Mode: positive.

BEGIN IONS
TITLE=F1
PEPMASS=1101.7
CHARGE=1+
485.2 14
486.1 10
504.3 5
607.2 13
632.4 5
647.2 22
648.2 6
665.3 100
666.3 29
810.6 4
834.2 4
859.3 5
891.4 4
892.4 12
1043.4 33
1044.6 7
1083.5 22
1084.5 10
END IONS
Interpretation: Tentatively Aureobasidin A, CCC(C)C1NC(=O)C2CCCN2C(=O)C(Cc2ccccc2)N(C)C(=O)C(Cc2ccccc2)NC(=O)C(C(C)C)N(C)C(=O)C(C(C)CC)OC(=O)C(C(C)(C)O)N(C)C(=O)C(CC(C)C)NC(=O)C(C(C)C)N(C)C1=O or a related isomer (C60H92N8O11, [M+H]+). A better scan would help confirm this. RT 35.8 min. Energy setting: 35.
Candidates for C60H92N8O11 [M+H]+, with the chance of each: Aureobasidin A, CCC(C)C1NC(=O)C2CCCN2C(=O)C(Cc2ccccc2)N(C)C(=O)C(Cc2ccccc2)NC(=O)C(C(C)C)N(C)C(=O)C(C(C)CC)OC(=O)C(C(C)(C)O)N(C)C(=O)C(CC(C)C)NC(=O)C(C(C)C)N(C)C1=O, p=52%; CCC(C)C1OC(=O)C(C(C)(C)O)N(C)C(=O)C(CC(C)C)NC(=O)C(C(C)C)N(C)C(=O)C(CC(C)C)NC(=O)C2CCCN2C(=O)C(Cc2ccccc2)N(C)C(=O)C(Cc2ccccc2)NC(=O)C(C(C)C)N(C)C1=O, p=8%; CCC(C)C1NC(=O)C2CCCN2C(=O)C(Cc2ccccc2)N(C)C(=O)C(Cc2ccccc2)NC(=O)C(C(C)C)N(C)C(=O)C(C(C)CC)OC(=O)C(C(O)CC)N(C)C(=O)C(CC(C)C)NC(=O)C(C(C)C)N(C)C1=O, p=4%; CCC(C)C1NC(=O)C2CCCN2C(=O)C(Cc2ccccc2)N(C)C(=O)C(Cc2ccccc2)NC(=O)C(C(C)C)N(C)C(=O)C(C(C)CC)OC(=O)C(C(C)CO)N(C)C(=O)C(CC(C)C)NC(=O)C(C(C)C)N(C)C1=O, p=3%; not listed, p=33%

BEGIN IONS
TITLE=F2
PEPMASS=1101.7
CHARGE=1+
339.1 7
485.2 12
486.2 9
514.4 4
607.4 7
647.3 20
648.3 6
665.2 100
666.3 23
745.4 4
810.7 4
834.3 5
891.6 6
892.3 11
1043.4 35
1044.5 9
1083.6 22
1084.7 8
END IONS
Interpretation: Tentatively Aureobasidin A, CCC(C)C1NC(=O)C2CCCN2C(=O)C(Cc2ccccc2)N(C)C(=O)C(Cc2ccccc2)NC(=O)C(C(C)C)N(C)C(=O)C(C(C)CC)OC(=O)C(C(C)(C)O)N(C)C(=O)C(CC(C)C)NC(=O)C(C(C)C)N(C)C1=O or a related isomer (C60H92N8O11, [M+H]+). A better scan would help confirm this. RT 35.8 min. Energy setting: 35.
Candidates for C60H92N8O11 [M+H]+, with the chance of each: Aureobasidin A, CCC(C)C1NC(=O)C2CCCN2C(=O)C(Cc2ccccc2)N(C)C(=O)C(Cc2ccccc2)NC(=O)C(C(C)C)N(C)C(=O)C(C(C)CC)OC(=O)C(C(C)(C)O)N(C)C(=O)C(CC(C)C)NC(=O)C(C(C)C)N(C)C1=O, p=52%; CCC(C)C1OC(=O)C(C(C)(C)O)N(C)C(=O)C(CC(C)C)NC(=O)C(C(C)C)N(C)C(=O)C(CC(C)C)NC(=O)C2CCCN2C(=O)C(Cc2ccccc2)N(C)C(=O)C(Cc2ccccc2)NC(=O)C(C(C)C)N(C)C1=O, p=8%; CCC(C)C1NC(=O)C2CCCN2C(=O)C(Cc2ccccc2)N(C)C(=O)C(Cc2ccccc2)NC(=O)C(C(C)C)N(C)C(=O)C(C(C)CC)OC(=O)C(C(O)CC)N(C)C(=O)C(CC(C)C)NC(=O)C(C(C)C)N(C)C1=O, p=4%; CCC(C)C1NC(=O)C2CCCN2C(=O)C(Cc2ccccc2)N(C)C(=O)C(Cc2ccccc2)NC(=O)C(C(C)C)N(C)C(=O)C(C(C)CC)OC(=O)C(C(C)CO)N(C)C(=O)C(CC(C)C)NC(=O)C(C(C)C)N(C)C1=O, p=3%; not listed, p=33%

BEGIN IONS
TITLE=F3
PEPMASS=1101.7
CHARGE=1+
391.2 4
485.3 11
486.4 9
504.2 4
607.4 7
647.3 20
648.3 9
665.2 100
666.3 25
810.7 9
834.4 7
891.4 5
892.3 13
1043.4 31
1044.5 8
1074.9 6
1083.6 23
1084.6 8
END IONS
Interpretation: Tentatively Aureobasidin A, CCC(C)C1NC(=O)C2CCCN2C(=O)C(Cc2ccccc2)N(C)C(=O)C(Cc2ccccc2)NC(=O)C(C(C)C)N(C)C(=O)C(C(C)CC)OC(=O)C(C(C)(C)O)N(C)C(=O)C(CC(C)C)NC(=O)C(C(C)C)N(C)C1=O or a related isomer (C60H92N8O11, [M+H]+). A better scan would help confirm this. RT 35.9 min. Energy setting: 35.
Candidates for C60H92N8O11 [M+H]+, with the chance of each: Aureobasidin A, CCC(C)C1NC(=O)C2CCCN2C(=O)C(Cc2ccccc2)N(C)C(=O)C(Cc2ccccc2)NC(=O)C(C(C)C)N(C)C(=O)C(C(C)CC)OC(=O)C(C(C)(C)O)N(C)C(=O)C(CC(C)C)NC(=O)C(C(C)C)N(C)C1=O, p=52%; CCC(C)C1OC(=O)C(C(C)(C)O)N(C)C(=O)C(CC(C)C)NC(=O)C(C(C)C)N(C)C(=O)C(CC(C)C)NC(=O)C2CCCN2C(=O)C(Cc2ccccc2)N(C)C(=O)C(Cc2ccccc2)NC(=O)C(C(C)C)N(C)C1=O, p=8%; CCC(C)C1NC(=O)C2CCCN2C(=O)C(Cc2ccccc2)N(C)C(=O)C(Cc2ccccc2)NC(=O)C(C(C)C)N(C)C(=O)C(C(C)CC)OC(=O)C(C(O)CC)N(C)C(=O)C(CC(C)C)NC(=O)C(C(C)C)N(C)C1=O, p=4%; CCC(C)C1NC(=O)C2CCCN2C(=O)C(Cc2ccccc2)N(C)C(=O)C(Cc2ccccc2)NC(=O)C(C(C)C)N(C)C(=O)C(C(C)CC)OC(=O)C(C(C)CO)N(C)C(=O)C(CC(C)C)NC(=O)C(C(C)C)N(C)C1=O, p=3%; not listed, p=33%

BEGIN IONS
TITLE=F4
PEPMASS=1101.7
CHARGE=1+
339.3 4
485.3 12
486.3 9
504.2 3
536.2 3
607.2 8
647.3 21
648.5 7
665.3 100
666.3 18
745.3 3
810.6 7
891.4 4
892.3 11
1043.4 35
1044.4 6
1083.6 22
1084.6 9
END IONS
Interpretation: Tentatively Aureobasidin A, CCC(C)C1NC(=O)C2CCCN2C(=O)C(Cc2ccccc2)N(C)C(=O)C(Cc2ccccc2)NC(=O)C(C(C)C)N(C)C(=O)C(C(C)CC)OC(=O)C(C(C)(C)O)N(C)C(=O)C(CC(C)C)NC(=O)C(C(C)C)N(C)C1=O or a related isomer (C60H92N8O11, [M+H]+). A better scan would help confirm this. RT 35.8 min. Energy setting: 35.
Candidates for C60H92N8O11 [M+H]+, with the chance of each: Aureobasidin A, CCC(C)C1NC(=O)C2CCCN2C(=O)C(Cc2ccccc2)N(C)C(=O)C(Cc2ccccc2)NC(=O)C(C(C)C)N(C)C(=O)C(C(C)CC)OC(=O)C(C(C)(C)O)N(C)C(=O)C(CC(C)C)NC(=O)C(C(C)C)N(C)C1=O, p=52%; CCC(C)C1OC(=O)C(C(C)(C)O)N(C)C(=O)C(CC(C)C)NC(=O)C(C(C)C)N(C)C(=O)C(CC(C)C)NC(=O)C2CCCN2C(=O)C(Cc2ccccc2)N(C)C(=O)C(Cc2ccccc2)NC(=O)C(C(C)C)N(C)C1=O, p=7%; not listed, p=41%

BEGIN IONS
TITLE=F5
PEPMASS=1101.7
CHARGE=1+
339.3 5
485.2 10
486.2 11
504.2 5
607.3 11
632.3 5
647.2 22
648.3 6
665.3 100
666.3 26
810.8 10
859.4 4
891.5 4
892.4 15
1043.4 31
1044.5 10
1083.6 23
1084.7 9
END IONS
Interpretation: Tentatively Aureobasidin A, CCC(C)C1NC(=O)C2CCCN2C(=O)C(Cc2ccccc2)N(C)C(=O)C(Cc2ccccc2)NC(=O)C(C(C)C)N(C)C(=O)C(C(C)CC)OC(=O)C(C(C)(C)O)N(C)C(=O)C(CC(C)C)NC(=O)C(C(C)C)N(C)C1=O or a related isomer (C60H92N8O11, [M+H]+). A better scan would help confirm this. RT 35.9 min. Energy setting: 35.
Candidates for C60H92N8O11 [M+H]+, with the chance of each: Aureobasidin A, CCC(C)C1NC(=O)C2CCCN2C(=O)C(Cc2ccccc2)N(C)C(=O)C(Cc2ccccc2)NC(=O)C(C(C)C)N(C)C(=O)C(C(C)CC)OC(=O)C(C(C)(C)O)N(C)C(=O)C(CC(C)C)NC(=O)C(C(C)C)N(C)C1=O, p=52%; CCC(C)C1OC(=O)C(C(C)(C)O)N(C)C(=O)C(CC(C)C)NC(=O)C(C(C)C)N(C)C(=O)C(CC(C)C)NC(=O)C2CCCN2C(=O)C(Cc2ccccc2)N(C)C(=O)C(Cc2ccccc2)NC(=O)C(C(C)C)N(C)C1=O, p=8%; CCC(C)C1NC(=O)C2CCCN2C(=O)C(Cc2ccccc2)N(C)C(=O)C(Cc2ccccc2)NC(=O)C(C(C)C)N(C)C(=O)C(C(C)CC)OC(=O)C(C(O)CC)N(C)C(=O)C(CC(C)C)NC(=O)C(C(C)C)N(C)C1=O, p=4%; CCC(C)C1NC(=O)C2CCCN2C(=O)C(Cc2ccccc2)N(C)C(=O)C(Cc2ccccc2)NC(=O)C(C(C)C)N(C)C(=O)C(C(C)CC)OC(=O)C(C(C)CO)N(C)C(=O)C(CC(C)C)NC(=O)C(C(C)C)N(C)C1=O, p=3%; not listed, p=33%

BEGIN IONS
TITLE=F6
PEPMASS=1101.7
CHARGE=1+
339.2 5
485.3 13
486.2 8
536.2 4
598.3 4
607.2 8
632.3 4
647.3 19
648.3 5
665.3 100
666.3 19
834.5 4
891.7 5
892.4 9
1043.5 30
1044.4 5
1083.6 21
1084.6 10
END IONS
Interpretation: Tentatively Aureobasidin A, CCC(C)C1NC(=O)C2CCCN2C(=O)C(Cc2ccccc2)N(C)C(=O)C(Cc2ccccc2)NC(=O)C(C(C)C)N(C)C(=O)C(C(C)CC)OC(=O)C(C(C)(C)O)N(C)C(=O)C(CC(C)C)NC(=O)C(C(C)C)N(C)C1=O or a related isomer (C60H92N8O11, [M+H]+). RT 34.8 min. Energy setting: 35.
Candidates for C60H92N8O11 [M+H]+, with the chance of each: Aureobasidin A, CCC(C)C1NC(=O)C2CCCN2C(=O)C(Cc2ccccc2)N(C)C(=O)C(Cc2ccccc2)NC(=O)C(C(C)C)N(C)C(=O)C(C(C)CC)OC(=O)C(C(C)(C)O)N(C)C(=O)C(CC(C)C)NC(=O)C(C(C)C)N(C)C1=O, p=56%; not listed, p=44%

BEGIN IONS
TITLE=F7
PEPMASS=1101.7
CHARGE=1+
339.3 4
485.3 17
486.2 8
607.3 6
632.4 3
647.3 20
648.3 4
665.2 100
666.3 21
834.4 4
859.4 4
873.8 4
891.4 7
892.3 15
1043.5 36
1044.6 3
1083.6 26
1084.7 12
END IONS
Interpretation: Tentatively Aureobasidin A, CCC(C)C1NC(=O)C2CCCN2C(=O)C(Cc2ccccc2)N(C)C(=O)C(Cc2ccccc2)NC(=O)C(C(C)C)N(C)C(=O)C(C(C)CC)OC(=O)C(C(C)(C)O)N(C)C(=O)C(CC(C)C)NC(=O)C(C(C)C)N(C)C1=O or a related isomer (C60H92N8O11, [M+H]+). A better scan would help confirm this. RT 34.8 min. Energy setting: 35.
Candidates for C60H92N8O11 [M+H]+, with the chance of each: Aureobasidin A, CCC(C)C1NC(=O)C2CCCN2C(=O)C(Cc2ccccc2)N(C)C(=O)C(Cc2ccccc2)NC(=O)C(C(C)C)N(C)C(=O)C(C(C)CC)OC(=O)C(C(C)(C)O)N(C)C(=O)C(CC(C)C)NC(=O)C(C(C)C)N(C)C1=O, p=52%; not listed, p=48%

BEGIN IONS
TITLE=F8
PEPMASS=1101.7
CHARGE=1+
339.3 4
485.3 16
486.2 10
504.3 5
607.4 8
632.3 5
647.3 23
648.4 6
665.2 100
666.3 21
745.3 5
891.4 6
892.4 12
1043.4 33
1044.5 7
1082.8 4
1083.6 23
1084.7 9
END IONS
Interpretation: Tentatively Aureobasidin A, CCC(C)C1NC(=O)C2CCCN2C(=O)C(Cc2ccccc2)N(C)C(=O)C(Cc2ccccc2)NC(=O)C(C(C)C)N(C)C(=O)C(C(C)CC)OC(=O)C(C(C)(C)O)N(C)C(=O)C(CC(C)C)NC(=O)C(C(C)C)N(C)C1=O or a related isomer (C60H92N8O11, [M+H]+). A better scan would help confirm this. RT 35.2 min. Energy setting: 35.
Candidates for C60H92N8O11 [M+H]+, with the chance of each: Aureobasidin A, CCC(C)C1NC(=O)C2CCCN2C(=O)C(Cc2ccccc2)N(C)C(=O)C(Cc2ccccc2)NC(=O)C(C(C)C)N(C)C(=O)C(C(C)CC)OC(=O)C(C(C)(C)O)N(C)C(=O)C(CC(C)C)NC(=O)C(C(C)C)N(C)C1=O, p=52%; CCC(C)C1OC(=O)C(C(C)(C)O)N(C)C(=O)C(CC(C)C)NC(=O)C(C(C)C)N(C)C(=O)C(CC(C)C)NC(=O)C2CCCN2C(=O)C(Cc2ccccc2)N(C)C(=O)C(Cc2ccccc2)NC(=O)C(C(C)C)N(C)C1=O, p=4%; not listed, p=44%

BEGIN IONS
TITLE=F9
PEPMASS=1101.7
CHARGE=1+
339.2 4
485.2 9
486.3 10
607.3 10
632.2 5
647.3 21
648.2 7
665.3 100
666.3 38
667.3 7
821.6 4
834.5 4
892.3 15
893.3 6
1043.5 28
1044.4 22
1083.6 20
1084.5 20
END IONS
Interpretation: Tentatively Aureobasidin A, CCC(C)C1NC(=O)C2CCCN2C(=O)C(Cc2ccccc2)N(C)C(=O)C(Cc2ccccc2)NC(=O)C(C(C)C)N(C)C(=O)C(C(C)CC)OC(=O)C(C(C)(C)O)N(C)C(=O)C(CC(C)C)NC(=O)C(C(C)C)N(C)C1=O or a related isomer (C60H92N8O11, [M+H]+). RT 35.7 min. Energy setting: 35.
Candidates for C60H92N8O11 [M+H]+, with the chance of each: Aureobasidin A, CCC(C)C1NC(=O)C2CCCN2C(=O)C(Cc2ccccc2)N(C)C(=O)C(Cc2ccccc2)NC(=O)C(C(C)C)N(C)C(=O)C(C(C)CC)OC(=O)C(C(C)(C)O)N(C)C(=O)C(CC(C)C)NC(=O)C(C(C)C)N(C)C1=O, p=56%; not listed, p=44%

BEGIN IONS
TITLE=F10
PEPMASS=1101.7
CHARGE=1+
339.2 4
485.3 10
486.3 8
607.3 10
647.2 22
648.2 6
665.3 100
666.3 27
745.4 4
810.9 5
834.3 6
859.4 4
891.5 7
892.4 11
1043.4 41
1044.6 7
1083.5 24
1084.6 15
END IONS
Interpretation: Tentatively Aureobasidin A, CCC(C)C1NC(=O)C2CCCN2C(=O)C(Cc2ccccc2)N(C)C(=O)C(Cc2ccccc2)NC(=O)C(C(C)C)N(C)C(=O)C(C(C)CC)OC(=O)C(C(C)(C)O)N(C)C(=O)C(CC(C)C)NC(=O)C(C(C)C)N(C)C1=O or a related isomer (C60H92N8O11, [M+H]+). A better scan would help confirm this. RT 35.5 min. Energy setting: 35.
Candidates for C60H92N8O11 [M+H]+, with the chance of each: Aureobasidin A, CCC(C)C1NC(=O)C2CCCN2C(=O)C(Cc2ccccc2)N(C)C(=O)C(Cc2ccccc2)NC(=O)C(C(C)C)N(C)C(=O)C(C(C)CC)OC(=O)C(C(C)(C)O)N(C)C(=O)C(CC(C)C)NC(=O)C(C(C)C)N(C)C1=O, p=52%; CCC(C)C1OC(=O)C(C(C)(C)O)N(C)C(=O)C(CC(C)C)NC(=O)C(C(C)C)N(C)C(=O)C(CC(C)C)NC(=O)C2CCCN2C(=O)C(Cc2ccccc2)N(C)C(=O)C(Cc2ccccc2)NC(=O)C(C(C)C)N(C)C1=O, p=5%; not listed, p=43%

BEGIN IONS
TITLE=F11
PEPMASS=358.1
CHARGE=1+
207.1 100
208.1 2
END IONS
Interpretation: Tentatively Sinapoyl malate, COc1cc(C=CC(=O)OC(CC(=O)O)C(=O)O)cc(OC)c1O or a related isomer (C15H16O9, [M+NH4]+). RT 32.9 min. Energy setting: 35.
Candidates for C15H16O9 [M+NH4]+, with the chance of each: Sinapoyl malate, COc1cc(C=CC(=O)OC(CC(=O)O)C(=O)O)cc(OC)c1O, p=28%; not listed, p=72%

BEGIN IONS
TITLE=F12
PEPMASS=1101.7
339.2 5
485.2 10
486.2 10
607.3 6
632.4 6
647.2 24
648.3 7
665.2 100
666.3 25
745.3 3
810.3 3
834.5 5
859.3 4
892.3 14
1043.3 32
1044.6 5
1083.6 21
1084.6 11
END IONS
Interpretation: Tentatively Aureobasidin A, CCC(C)C1NC(=O)C2CCCN2C(=O)C(Cc2ccccc2)N(C)C(=O)C(Cc2ccccc2)NC(=O)C(C(C)C)N(C)C(=O)C(C(C)CC)OC(=O)C(C(C)(C)O)N(C)C(=O)C(CC(C)C)NC(=O)C(C(C)C)N(C)C1=O or a related isomer (C60H92N8O11, [M+H]+). A better scan would help confirm this. RT 35.7 min. Energy setting: 35.
Candidates for C60H92N8O11 [M+H]+, with the chance of each: Aureobasidin A, CCC(C)C1NC(=O)C2CCCN2C(=O)C(Cc2ccccc2)N(C)C(=O)C(Cc2ccccc2)NC(=O)C(C(C)C)N(C)C(=O)C(C(C)CC)OC(=O)C(C(C)(C)O)N(C)C(=O)C(CC(C)C)NC(=O)C(C(C)C)N(C)C1=O, p=52%; CCC(C)C1OC(=O)C(C(C)(C)O)N(C)C(=O)C(CC(C)C)NC(=O)C(C(C)C)N(C)C(=O)C(CC(C)C)NC(=O)C2CCCN2C(=O)C(Cc2ccccc2)N(C)C(=O)C(Cc2ccccc2)NC(=O)C(C(C)C)N(C)C1=O, p=8%; CCC(C)C1NC(=O)C2CCCN2C(=O)C(Cc2ccccc2)N(C)C(=O)C(Cc2ccccc2)NC(=O)C(C(C)C)N(C)C(=O)C(C(C)CC)OC(=O)C(C(O)CC)N(C)C(=O)C(CC(C)C)NC(=O)C(C(C)C)N(C)C1=O, p=4%; CCC(C)C1NC(=O)C2CCCN2C(=O)C(Cc2ccccc2)N(C)C(=O)C(Cc2ccccc2)NC(=O)C(C(C)C)N(C)C(=O)C(C(C)CC)OC(=O)C(C(C)CO)N(C)C(=O)C(CC(C)C)NC(=O)C(C(C)C)N(C)C1=O, p=3%; not listed, p=33%

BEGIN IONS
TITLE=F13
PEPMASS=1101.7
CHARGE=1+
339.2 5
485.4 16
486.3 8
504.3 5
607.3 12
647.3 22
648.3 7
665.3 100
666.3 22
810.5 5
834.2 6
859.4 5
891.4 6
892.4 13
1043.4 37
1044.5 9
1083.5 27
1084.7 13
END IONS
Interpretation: Tentatively Aureobasidin A, CCC(C)C1NC(=O)C2CCCN2C(=O)C(Cc2ccccc2)N(C)C(=O)C(Cc2ccccc2)NC(=O)C(C(C)C)N(C)C(=O)C(C(C)CC)OC(=O)C(C(C)(C)O)N(C)C(=O)C(CC(C)C)NC(=O)C(C(C)C)N(C)C1=O or a related isomer (C60H92N8O11, [M+H]+). RT 35.8 min. Energy setting: 35.
Candidates for C60H92N8O11 [M+H]+, with the chance of each: Aureobasidin A, CCC(C)C1NC(=O)C2CCCN2C(=O)C(Cc2ccccc2)N(C)C(=O)C(Cc2ccccc2)NC(=O)C(C(C)C)N(C)C(=O)C(C(C)CC)OC(=O)C(C(C)(C)O)N(C)C(=O)C(CC(C)C)NC(=O)C(C(C)C)N(C)C1=O, p=56%; not listed, p=44%

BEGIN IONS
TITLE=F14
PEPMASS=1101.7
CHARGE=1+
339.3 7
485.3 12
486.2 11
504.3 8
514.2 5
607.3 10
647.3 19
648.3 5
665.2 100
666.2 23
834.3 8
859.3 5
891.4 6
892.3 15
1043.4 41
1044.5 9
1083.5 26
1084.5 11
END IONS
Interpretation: Tentatively Aureobasidin A, CCC(C)C1NC(=O)C2CCCN2C(=O)C(Cc2ccccc2)N(C)C(=O)C(Cc2ccccc2)NC(=O)C(C(C)C)N(C)C(=O)C(C(C)CC)OC(=O)C(C(C)(C)O)N(C)C(=O)C(CC(C)C)NC(=O)C(C(C)C)N(C)C1=O or a related isomer (C60H92N8O11, [M+H]+). A better scan would help confirm this. RT 32.5 min. Energy setting: 35.
Candidates for C60H92N8O11 [M+H]+, with the chance of each: Aureobasidin A, CCC(C)C1NC(=O)C2CCCN2C(=O)C(Cc2ccccc2)N(C)C(=O)C(Cc2ccccc2)NC(=O)C(C(C)C)N(C)C(=O)C(C(C)CC)OC(=O)C(C(C)(C)O)N(C)C(=O)C(CC(C)C)NC(=O)C(C(C)C)N(C)C1=O, p=52%; CCC(C)C1OC(=O)C(C(C)(C)O)N(C)C(=O)C(CC(C)C)NC(=O)C(C(C)C)N(C)C(=O)C(CC(C)C)NC(=O)C2CCCN2C(=O)C(Cc2ccccc2)N(C)C(=O)C(Cc2ccccc2)NC(=O)C(C(C)C)N(C)C1=O, p=3%; not listed, p=45%

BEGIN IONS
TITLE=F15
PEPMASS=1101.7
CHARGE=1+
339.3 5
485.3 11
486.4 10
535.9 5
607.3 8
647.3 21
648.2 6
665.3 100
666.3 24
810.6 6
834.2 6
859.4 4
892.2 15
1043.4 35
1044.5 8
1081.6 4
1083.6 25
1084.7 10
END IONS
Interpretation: Tentatively Aureobasidin A, CCC(C)C1NC(=O)C2CCCN2C(=O)C(Cc2ccccc2)N(C)C(=O)C(Cc2ccccc2)NC(=O)C(C(C)C)N(C)C(=O)C(C(C)CC)OC(=O)C(C(C)(C)O)N(C)C(=O)C(CC(C)C)NC(=O)C(C(C)C)N(C)C1=O or a related isomer (C60H92N8O11, [M+H]+). A better scan would help confirm this. RT 35.8 min. Energy setting: 35.
Candidates for C60H92N8O11 [M+H]+, with the chance of each: Aureobasidin A, CCC(C)C1NC(=O)C2CCCN2C(=O)C(Cc2ccccc2)N(C)C(=O)C(Cc2ccccc2)NC(=O)C(C(C)C)N(C)C(=O)C(C(C)CC)OC(=O)C(C(C)(C)O)N(C)C(=O)C(CC(C)C)NC(=O)C(C(C)C)N(C)C1=O, p=52%; CCC(C)C1OC(=O)C(C(C)(C)O)N(C)C(=O)C(CC(C)C)NC(=O)C(C(C)C)N(C)C(=O)C(CC(C)C)NC(=O)C2CCCN2C(=O)C(Cc2ccccc2)N(C)C(=O)C(Cc2ccccc2)NC(=O)C(C(C)C)N(C)C1=O, p=8%; CCC(C)C1NC(=O)C2CCCN2C(=O)C(Cc2ccccc2)N(C)C(=O)C(Cc2ccccc2)NC(=O)C(C(C)C)N(C)C(=O)C(C(C)CC)OC(=O)C(C(O)CC)N(C)C(=O)C(CC(C)C)NC(=O)C(C(C)C)N(C)C1=O, p=4%; CCC(C)C1NC(=O)C2CCCN2C(=O)C(Cc2ccccc2)N(C)C(=O)C(Cc2ccccc2)NC(=O)C(C(C)C)N(C)C(=O)C(C(C)CC)OC(=O)C(C(C)CO)N(C)C(=O)C(CC(C)C)NC(=O)C(C(C)C)N(C)C1=O, p=3%; not listed, p=33%

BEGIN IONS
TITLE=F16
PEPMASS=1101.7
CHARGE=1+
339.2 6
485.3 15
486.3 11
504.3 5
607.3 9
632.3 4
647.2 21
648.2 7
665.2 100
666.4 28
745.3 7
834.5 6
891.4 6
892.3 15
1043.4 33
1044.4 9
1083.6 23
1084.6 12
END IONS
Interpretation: Tentatively Aureobasidin A, CCC(C)C1NC(=O)C2CCCN2C(=O)C(Cc2ccccc2)N(C)C(=O)C(Cc2ccccc2)NC(=O)C(C(C)C)N(C)C(=O)C(C(C)CC)OC(=O)C(C(C)(C)O)N(C)C(=O)C(CC(C)C)NC(=O)C(C(C)C)N(C)C1=O or a related isomer (C60H92N8O11, [M+H]+). A better scan would help confirm this. RT 35.7 min. Energy setting: 35.
Candidates for C60H92N8O11 [M+H]+, with the chance of each: Aureobasidin A, CCC(C)C1NC(=O)C2CCCN2C(=O)C(Cc2ccccc2)N(C)C(=O)C(Cc2ccccc2)NC(=O)C(C(C)C)N(C)C(=O)C(C(C)CC)OC(=O)C(C(C)(C)O)N(C)C(=O)C(CC(C)C)NC(=O)C(C(C)C)N(C)C1=O, p=52%; CCC(C)C1OC(=O)C(C(C)(C)O)N(C)C(=O)C(CC(C)C)NC(=O)C(C(C)C)N(C)C(=O)C(CC(C)C)NC(=O)C2CCCN2C(=O)C(Cc2ccccc2)N(C)C(=O)C(Cc2ccccc2)NC(=O)C(C(C)C)N(C)C1=O, p=7%; not listed, p=41%

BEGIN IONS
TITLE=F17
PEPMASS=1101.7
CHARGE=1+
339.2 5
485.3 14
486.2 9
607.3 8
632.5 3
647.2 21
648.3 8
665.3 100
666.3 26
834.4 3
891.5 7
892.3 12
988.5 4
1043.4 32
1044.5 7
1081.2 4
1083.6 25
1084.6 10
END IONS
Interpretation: Tentatively Aureobasidin A, CCC(C)C1NC(=O)C2CCCN2C(=O)C(Cc2ccccc2)N(C)C(=O)C(Cc2ccccc2)NC(=O)C(C(C)C)N(C)C(=O)C(C(C)CC)OC(=O)C(C(C)(C)O)N(C)C(=O)C(CC(C)C)NC(=O)C(C(C)C)N(C)C1=O or a related isomer (C60H92N8O11, [M+H]+). A better scan would help confirm this. RT 35.7 min. Energy setting: 35.
Candidates for C60H92N8O11 [M+H]+, with the chance of each: Aureobasidin A, CCC(C)C1NC(=O)C2CCCN2C(=O)C(Cc2ccccc2)N(C)C(=O)C(Cc2ccccc2)NC(=O)C(C(C)C)N(C)C(=O)C(C(C)CC)OC(=O)C(C(C)(C)O)N(C)C(=O)C(CC(C)C)NC(=O)C(C(C)C)N(C)C1=O, p=52%; CCC(C)C1OC(=O)C(C(C)(C)O)N(C)C(=O)C(CC(C)C)NC(=O)C(C(C)C)N(C)C(=O)C(CC(C)C)NC(=O)C2CCCN2C(=O)C(Cc2ccccc2)N(C)C(=O)C(Cc2ccccc2)NC(=O)C(C(C)C)N(C)C1=O, p=7%; not listed, p=41%

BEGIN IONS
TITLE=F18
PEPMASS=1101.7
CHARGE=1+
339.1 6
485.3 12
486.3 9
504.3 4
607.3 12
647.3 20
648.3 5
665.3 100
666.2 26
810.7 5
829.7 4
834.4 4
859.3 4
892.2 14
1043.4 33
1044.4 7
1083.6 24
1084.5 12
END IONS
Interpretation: Tentatively Aureobasidin A, CCC(C)C1NC(=O)C2CCCN2C(=O)C(Cc2ccccc2)N(C)C(=O)C(Cc2ccccc2)NC(=O)C(C(C)C)N(C)C(=O)C(C(C)CC)OC(=O)C(C(C)(C)O)N(C)C(=O)C(CC(C)C)NC(=O)C(C(C)C)N(C)C1=O or a related isomer (C60H92N8O11, [M+H]+). A better scan would help confirm this. RT 35.9 min. Energy setting: 35.
Candidates for C60H92N8O11 [M+H]+, with the chance of each: Aureobasidin A, CCC(C)C1NC(=O)C2CCCN2C(=O)C(Cc2ccccc2)N(C)C(=O)C(Cc2ccccc2)NC(=O)C(C(C)C)N(C)C(=O)C(C(C)CC)OC(=O)C(C(C)(C)O)N(C)C(=O)C(CC(C)C)NC(=O)C(C(C)C)N(C)C1=O, p=52%; CCC(C)C1OC(=O)C(C(C)(C)O)N(C)C(=O)C(CC(C)C)NC(=O)C(C(C)C)N(C)C(=O)C(CC(C)C)NC(=O)C2CCCN2C(=O)C(Cc2ccccc2)N(C)C(=O)C(Cc2ccccc2)NC(=O)C(C(C)C)N(C)C1=O, p=8%; CCC(C)C1NC(=O)C2CCCN2C(=O)C(Cc2ccccc2)N(C)C(=O)C(Cc2ccccc2)NC(=O)C(C(C)C)N(C)C(=O)C(C(C)CC)OC(=O)C(C(O)CC)N(C)C(=O)C(CC(C)C)NC(=O)C(C(C)C)N(C)C1=O, p=4%; CCC(C)C1NC(=O)C2CCCN2C(=O)C(Cc2ccccc2)N(C)C(=O)C(Cc2ccccc2)NC(=O)C(C(C)C)N(C)C(=O)C(C(C)CC)OC(=O)C(C(C)CO)N(C)C(=O)C(CC(C)C)NC(=O)C(C(C)C)N(C)C1=O, p=3%; not listed, p=33%

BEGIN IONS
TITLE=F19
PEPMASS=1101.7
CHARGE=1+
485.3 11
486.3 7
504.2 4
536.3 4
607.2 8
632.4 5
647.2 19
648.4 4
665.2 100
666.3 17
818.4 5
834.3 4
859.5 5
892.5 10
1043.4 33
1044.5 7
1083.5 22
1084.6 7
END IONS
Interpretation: Tentatively Aureobasidin A, CCC(C)C1NC(=O)C2CCCN2C(=O)C(Cc2ccccc2)N(C)C(=O)C(Cc2ccccc2)NC(=O)C(C(C)C)N(C)C(=O)C(C(C)CC)OC(=O)C(C(C)(C)O)N(C)C(=O)C(CC(C)C)NC(=O)C(C(C)C)N(C)C1=O or a related isomer (C60H92N8O11, [M+H]+). A better scan would help confirm this. RT 35.7 min. Energy setting: 35.
Candidates for C60H92N8O11 [M+H]+, with the chance of each: Aureobasidin A, CCC(C)C1NC(=O)C2CCCN2C(=O)C(Cc2ccccc2)N(C)C(=O)C(Cc2ccccc2)NC(=O)C(C(C)C)N(C)C(=O)C(C(C)CC)OC(=O)C(C(C)(C)O)N(C)C(=O)C(CC(C)C)NC(=O)C(C(C)C)N(C)C1=O, p=52%; CCC(C)C1OC(=O)C(C(C)(C)O)N(C)C(=O)C(CC(C)C)NC(=O)C(C(C)C)N(C)C(=O)C(CC(C)C)NC(=O)C2CCCN2C(=O)C(Cc2ccccc2)N(C)C(=O)C(Cc2ccccc2)NC(=O)C(C(C)C)N(C)C1=O, p=7%; not listed, p=41%

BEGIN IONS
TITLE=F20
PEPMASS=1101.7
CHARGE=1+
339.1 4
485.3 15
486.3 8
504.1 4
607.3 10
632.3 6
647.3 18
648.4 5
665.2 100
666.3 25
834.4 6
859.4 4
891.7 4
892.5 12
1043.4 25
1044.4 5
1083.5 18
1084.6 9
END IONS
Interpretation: Likely Aureobasidin A, CCC(C)C1NC(=O)C2CCCN2C(=O)C(Cc2ccccc2)N(C)C(=O)C(Cc2ccccc2)NC(=O)C(C(C)C)N(C)C(=O)C(C(C)CC)OC(=O)C(C(C)(C)O)N(C)C(=O)C(CC(C)C)NC(=O)C(C(C)C)N(C)C1=O or a close isomer (C60H92N8O11, [M+H]+). A better scan would help confirm this. RT 34.9 min. Energy setting: 35.
Candidates for C60H92N8O11 [M+H]+, with the chance of each: Aureobasidin A, CCC(C)C1NC(=O)C2CCCN2C(=O)C(Cc2ccccc2)N(C)C(=O)C(Cc2ccccc2)NC(=O)C(C(C)C)N(C)C(=O)C(C(C)CC)OC(=O)C(C(C)(C)O)N(C)C(=O)C(CC(C)C)NC(=O)C(C(C)C)N(C)C1=O, p=26%; CCC(C)C1N=C(O)C2CCCN2C(=O)C(C(O)c2ccccc2)N(C)C(=O)C(Cc2ccccc2)N=C(O)C(C(C)C)N(C)C(=O)C(C(C)CC)OC(=O)C(C(C)C)N(C)C(=O)C(CC(C)C)N=C(O)C(C(C)C)N(C)C1=O, p=5%; CCC(C)C1OC(=O)C(C(C)(C)O)N(C)C(=O)C(CC(C)C)NC(=O)C(C(C)C)N(C)C(=O)C(CC(C)C)NC(=O)C2CCCN2C(=O)C(Cc2ccccc2)N(C)C(=O)C(Cc2ccccc2)NC(=O)C(C(C)C)N(C)C1=O, p=5%; not listed, p=64%

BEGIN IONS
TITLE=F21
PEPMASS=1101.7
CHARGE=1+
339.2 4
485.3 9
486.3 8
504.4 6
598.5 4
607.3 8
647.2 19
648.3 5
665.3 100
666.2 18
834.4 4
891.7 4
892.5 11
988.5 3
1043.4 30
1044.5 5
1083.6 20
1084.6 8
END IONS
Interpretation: Tentatively Aureobasidin A, CCC(C)C1NC(=O)C2CCCN2C(=O)C(Cc2ccccc2)N(C)C(=O)C(Cc2ccccc2)NC(=O)C(C(C)C)N(C)C(=O)C(C(C)CC)OC(=O)C(C(C)(C)O)N(C)C(=O)C(CC(C)C)NC(=O)C(C(C)C)N(C)C1=O or a related isomer (C60H92N8O11, [M+H]+). A better scan would help confirm this. RT 35.1 min. Energy setting: 35.
Candidates for C60H92N8O11 [M+H]+, with the chance of each: Aureobasidin A, CCC(C)C1NC(=O)C2CCCN2C(=O)C(Cc2ccccc2)N(C)C(=O)C(Cc2ccccc2)NC(=O)C(C(C)C)N(C)C(=O)C(C(C)CC)OC(=O)C(C(C)(C)O)N(C)C(=O)C(CC(C)C)NC(=O)C(C(C)C)N(C)C1=O, p=52%; CCC(C)C1OC(=O)C(C(C)(C)O)N(C)C(=O)C(CC(C)C)NC(=O)C(C(C)C)N(C)C(=O)C(CC(C)C)NC(=O)C2CCCN2C(=O)C(Cc2ccccc2)N(C)C(=O)C(Cc2ccccc2)NC(=O)C(C(C)C)N(C)C1=O, p=4%; not listed, p=44%

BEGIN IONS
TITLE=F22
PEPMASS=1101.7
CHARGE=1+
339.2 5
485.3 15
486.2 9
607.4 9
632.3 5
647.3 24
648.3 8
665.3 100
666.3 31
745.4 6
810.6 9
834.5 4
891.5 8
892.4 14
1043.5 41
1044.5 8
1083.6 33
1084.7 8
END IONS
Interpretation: Tentatively Aureobasidin A, CCC(C)C1NC(=O)C2CCCN2C(=O)C(Cc2ccccc2)N(C)C(=O)C(Cc2ccccc2)NC(=O)C(C(C)C)N(C)C(=O)C(C(C)CC)OC(=O)C(C(C)(C)O)N(C)C(=O)C(CC(C)C)NC(=O)C(C(C)C)N(C)C1=O or a related isomer (C60H92N8O11, [M+H]+). A better scan would help confirm this. RT 35.9 min. Energy setting: 35.
Candidates for C60H92N8O11 [M+H]+, with the chance of each: Aureobasidin A, CCC(C)C1NC(=O)C2CCCN2C(=O)C(Cc2ccccc2)N(C)C(=O)C(Cc2ccccc2)NC(=O)C(C(C)C)N(C)C(=O)C(C(C)CC)OC(=O)C(C(C)(C)O)N(C)C(=O)C(CC(C)C)NC(=O)C(C(C)C)N(C)C1=O, p=52%; CCC(C)C1OC(=O)C(C(C)(C)O)N(C)C(=O)C(CC(C)C)NC(=O)C(C(C)C)N(C)C(=O)C(CC(C)C)NC(=O)C2CCCN2C(=O)C(Cc2ccccc2)N(C)C(=O)C(Cc2ccccc2)NC(=O)C(C(C)C)N(C)C1=O, p=8%; CCC(C)C1NC(=O)C2CCCN2C(=O)C(Cc2ccccc2)N(C)C(=O)C(Cc2ccccc2)NC(=O)C(C(C)C)N(C)C(=O)C(C(C)CC)OC(=O)C(C(O)CC)N(C)C(=O)C(CC(C)C)NC(=O)C(C(C)C)N(C)C1=O, p=4%; CCC(C)C1NC(=O)C2CCCN2C(=O)C(Cc2ccccc2)N(C)C(=O)C(Cc2ccccc2)NC(=O)C(C(C)C)N(C)C(=O)C(C(C)CC)OC(=O)C(C(C)CO)N(C)C(=O)C(CC(C)C)NC(=O)C(C(C)C)N(C)C1=O, p=3%; not listed, p=33%

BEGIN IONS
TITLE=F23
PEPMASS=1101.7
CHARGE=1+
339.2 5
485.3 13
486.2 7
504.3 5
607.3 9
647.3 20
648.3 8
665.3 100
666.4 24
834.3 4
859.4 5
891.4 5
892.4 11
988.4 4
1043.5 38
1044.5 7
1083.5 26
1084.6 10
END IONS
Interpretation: Tentatively Aureobasidin A, CCC(C)C1NC(=O)C2CCCN2C(=O)C(Cc2ccccc2)N(C)C(=O)C(Cc2ccccc2)NC(=O)C(C(C)C)N(C)C(=O)C(C(C)CC)OC(=O)C(C(C)(C)O)N(C)C(=O)C(CC(C)C)NC(=O)C(C(C)C)N(C)C1=O or a related isomer (C60H92N8O11, [M+H]+). The spectrum may be mixed. RT 34.3 min. Energy setting: 35.

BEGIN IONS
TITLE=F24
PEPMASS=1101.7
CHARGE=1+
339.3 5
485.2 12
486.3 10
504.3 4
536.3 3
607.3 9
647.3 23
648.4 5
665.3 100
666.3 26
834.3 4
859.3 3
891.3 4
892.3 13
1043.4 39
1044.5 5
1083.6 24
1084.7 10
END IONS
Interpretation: Tentatively Aureobasidin A, CCC(C)C1NC(=O)C2CCCN2C(=O)C(Cc2ccccc2)N(C)C(=O)C(Cc2ccccc2)NC(=O)C(C(C)C)N(C)C(=O)C(C(C)CC)OC(=O)C(C(C)(C)O)N(C)C(=O)C(CC(C)C)NC(=O)C(C(C)C)N(C)C1=O or a related isomer (C60H92N8O11, [M+H]+). A better scan would help confirm this. RT 35.7 min. Energy setting: 35.
Candidates for C60H92N8O11 [M+H]+, with the chance of each: Aureobasidin A, CCC(C)C1NC(=O)C2CCCN2C(=O)C(Cc2ccccc2)N(C)C(=O)C(Cc2ccccc2)NC(=O)C(C(C)C)N(C)C(=O)C(C(C)CC)OC(=O)C(C(C)(C)O)N(C)C(=O)C(CC(C)C)NC(=O)C(C(C)C)N(C)C1=O, p=52%; CCC(C)C1OC(=O)C(C(C)(C)O)N(C)C(=O)C(CC(C)C)NC(=O)C(C(C)C)N(C)C(=O)C(CC(C)C)NC(=O)C2CCCN2C(=O)C(Cc2ccccc2)N(C)C(=O)C(Cc2ccccc2)NC(=O)C(C(C)C)N(C)C1=O, p=8%; CCC(C)C1NC(=O)C2CCCN2C(=O)C(Cc2ccccc2)N(C)C(=O)C(Cc2ccccc2)NC(=O)C(C(C)C)N(C)C(=O)C(C(C)CC)OC(=O)C(C(O)CC)N(C)C(=O)C(CC(C)C)NC(=O)C(C(C)C)N(C)C1=O, p=4%; CCC(C)C1NC(=O)C2CCCN2C(=O)C(Cc2ccccc2)N(C)C(=O)C(Cc2ccccc2)NC(=O)C(C(C)C)N(C)C(=O)C(C(C)CC)OC(=O)C(C(C)CO)N(C)C(=O)C(CC(C)C)NC(=O)C(C(C)C)N(C)C1=O, p=3%; not listed, p=33%

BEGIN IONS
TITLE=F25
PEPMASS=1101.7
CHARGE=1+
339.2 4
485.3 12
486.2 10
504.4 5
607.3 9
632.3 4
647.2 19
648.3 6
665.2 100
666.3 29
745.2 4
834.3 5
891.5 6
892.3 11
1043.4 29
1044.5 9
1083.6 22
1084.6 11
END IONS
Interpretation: Tentatively Aureobasidin A, CCC(C)C1NC(=O)C2CCCN2C(=O)C(Cc2ccccc2)N(C)C(=O)C(Cc2ccccc2)NC(=O)C(C(C)C)N(C)C(=O)C(C(C)CC)OC(=O)C(C(C)(C)O)N(C)C(=O)C(CC(C)C)NC(=O)C(C(C)C)N(C)C1=O or a related isomer (C60H92N8O11, [M+H]+). RT 32.8 min. Energy setting: 35.
Candidates for C60H92N8O11 [M+H]+, with the chance of each: Aureobasidin A, CCC(C)C1NC(=O)C2CCCN2C(=O)C(Cc2ccccc2)N(C)C(=O)C(Cc2ccccc2)NC(=O)C(C(C)C)N(C)C(=O)C(C(C)CC)OC(=O)C(C(C)(C)O)N(C)C(=O)C(CC(C)C)NC(=O)C(C(C)C)N(C)C1=O, p=56%; not listed, p=44%

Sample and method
Listed for the study as a whole: Arabidopsis thaliana, blank sample
Instrument: LTQ-FT (Thermo Fisher Scientific)
This injection: ecotype: Col-0; genotype: wild-type; organism: Arabidopsis thaliana
Data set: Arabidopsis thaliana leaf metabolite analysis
